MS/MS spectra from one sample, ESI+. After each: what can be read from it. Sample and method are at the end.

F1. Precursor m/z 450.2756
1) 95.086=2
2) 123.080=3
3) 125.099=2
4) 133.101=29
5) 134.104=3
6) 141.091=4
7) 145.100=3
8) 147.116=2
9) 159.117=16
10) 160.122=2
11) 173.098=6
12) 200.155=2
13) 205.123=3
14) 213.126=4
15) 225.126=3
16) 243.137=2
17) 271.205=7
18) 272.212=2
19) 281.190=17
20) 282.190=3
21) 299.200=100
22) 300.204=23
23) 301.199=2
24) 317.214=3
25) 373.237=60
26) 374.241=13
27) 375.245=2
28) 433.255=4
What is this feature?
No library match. Candidate ion formulas, none certain: C27H36N3O3+ (94% of fragment height). Elutes at 217 s.

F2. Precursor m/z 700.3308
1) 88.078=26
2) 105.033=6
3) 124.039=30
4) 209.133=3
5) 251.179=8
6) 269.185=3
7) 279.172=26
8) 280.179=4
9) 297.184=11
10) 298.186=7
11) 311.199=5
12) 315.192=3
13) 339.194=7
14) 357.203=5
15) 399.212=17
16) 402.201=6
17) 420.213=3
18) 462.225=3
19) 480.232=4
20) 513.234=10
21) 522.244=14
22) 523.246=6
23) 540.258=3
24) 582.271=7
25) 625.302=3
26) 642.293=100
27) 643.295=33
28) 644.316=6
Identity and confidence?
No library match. Candidate ion formulas, none certain: C37H50NO12+ (93% of fragment height). Elutes at 218 s.

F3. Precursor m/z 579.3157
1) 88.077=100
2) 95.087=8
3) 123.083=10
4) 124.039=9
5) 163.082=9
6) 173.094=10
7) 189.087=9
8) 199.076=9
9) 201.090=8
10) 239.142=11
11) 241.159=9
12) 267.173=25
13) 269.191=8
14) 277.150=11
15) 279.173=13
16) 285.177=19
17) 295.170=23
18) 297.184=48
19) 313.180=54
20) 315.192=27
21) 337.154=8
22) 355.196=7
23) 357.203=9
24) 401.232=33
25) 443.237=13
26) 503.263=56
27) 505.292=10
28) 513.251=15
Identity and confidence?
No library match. No formula scored well. Small ions: 95.087 C7H11+, 88.077 C4H10NO+. Elutes at 218 s.

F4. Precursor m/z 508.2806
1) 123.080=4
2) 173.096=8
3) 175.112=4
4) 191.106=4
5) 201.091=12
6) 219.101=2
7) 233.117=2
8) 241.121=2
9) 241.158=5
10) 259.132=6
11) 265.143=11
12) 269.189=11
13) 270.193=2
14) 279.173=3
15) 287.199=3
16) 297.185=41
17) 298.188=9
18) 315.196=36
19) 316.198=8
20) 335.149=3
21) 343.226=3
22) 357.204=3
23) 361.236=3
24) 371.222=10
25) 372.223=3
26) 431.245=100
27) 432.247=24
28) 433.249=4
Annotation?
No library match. Candidate ion formulas, none certain: C27H43NO6P+ (100% of fragment height). Elutes at 219 s.

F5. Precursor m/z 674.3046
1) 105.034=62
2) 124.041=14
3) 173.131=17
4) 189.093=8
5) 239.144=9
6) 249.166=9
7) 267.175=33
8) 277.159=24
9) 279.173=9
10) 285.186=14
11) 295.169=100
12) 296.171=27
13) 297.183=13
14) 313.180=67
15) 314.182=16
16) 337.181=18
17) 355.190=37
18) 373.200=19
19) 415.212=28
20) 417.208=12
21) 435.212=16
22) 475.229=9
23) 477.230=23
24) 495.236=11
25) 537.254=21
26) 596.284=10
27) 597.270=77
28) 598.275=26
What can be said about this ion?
Tentative composition C31H48NO15+. Elutes at 217 s.
Assigned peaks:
m/z 105.034 C7H5O+
m/z 173.131 C13H17+
m/z 239.144 C17H19O+
m/z 249.166 C19H21+
m/z 267.175 C19H23O+
m/z 277.159 C20H21O+
m/z 279.173 C20H23O+
m/z 285.186 C19H25O2+
m/z 295.169 C20H23O2+
m/z 297.183 C20H25O2+
m/z 313.180 C20H25O3+
m/z 355.190 C22H27O4+
m/z 373.200 C22H29O5+
m/z 417.208 C20H33O9+
m/z 475.229 C26H35O8+
m/z 495.236 C29H35O7+
m/z 537.254 C24H41O13+
m/z 597.270 C26H45O15+ (loss of C5H3N)

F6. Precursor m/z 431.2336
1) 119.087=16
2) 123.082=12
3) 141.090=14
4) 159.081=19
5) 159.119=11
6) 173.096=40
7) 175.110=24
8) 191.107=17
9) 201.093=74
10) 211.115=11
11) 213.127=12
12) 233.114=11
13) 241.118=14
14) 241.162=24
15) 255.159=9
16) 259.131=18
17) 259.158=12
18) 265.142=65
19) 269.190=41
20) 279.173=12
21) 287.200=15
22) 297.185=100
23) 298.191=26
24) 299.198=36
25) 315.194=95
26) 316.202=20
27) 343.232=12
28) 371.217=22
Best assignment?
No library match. No formula scored well. Small ions: 123.082 C8H11O+. Elutes at 220 s.

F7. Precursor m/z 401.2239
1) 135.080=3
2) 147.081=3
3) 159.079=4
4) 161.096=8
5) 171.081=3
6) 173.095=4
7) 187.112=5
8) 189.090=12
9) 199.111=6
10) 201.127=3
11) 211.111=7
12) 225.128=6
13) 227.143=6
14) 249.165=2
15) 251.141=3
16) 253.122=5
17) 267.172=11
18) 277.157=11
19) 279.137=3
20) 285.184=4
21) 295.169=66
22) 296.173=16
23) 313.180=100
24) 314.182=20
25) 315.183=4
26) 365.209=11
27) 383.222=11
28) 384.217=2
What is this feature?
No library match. Candidate ion formulas, none certain: C24H34O3P+ (92% of fragment height). Elutes at 221 s.

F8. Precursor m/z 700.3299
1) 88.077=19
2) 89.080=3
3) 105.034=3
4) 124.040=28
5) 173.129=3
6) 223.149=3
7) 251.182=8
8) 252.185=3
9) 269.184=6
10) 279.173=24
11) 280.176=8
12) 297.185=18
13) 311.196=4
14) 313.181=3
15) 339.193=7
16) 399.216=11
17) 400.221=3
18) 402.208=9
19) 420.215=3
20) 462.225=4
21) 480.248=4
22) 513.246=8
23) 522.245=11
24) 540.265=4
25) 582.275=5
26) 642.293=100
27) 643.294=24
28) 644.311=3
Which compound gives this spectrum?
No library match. Candidate ion formulas, none certain: C37H50NO12+ (97% of fragment height); C35H51NNaO12+ (100% of fragment height); C44H46NO7+ (97% of fragment height). Small ions: 88.077 C4H10NO+. Elutes at 220 s.

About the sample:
Source given for the study: eudicotyledons
MS platform: Maxis II q-TOF
Preparation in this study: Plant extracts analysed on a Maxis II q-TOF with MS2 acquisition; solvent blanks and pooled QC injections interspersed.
Sample: material: stem
Data set: Various plant parts
Tags: Euphorbia, LC-MS
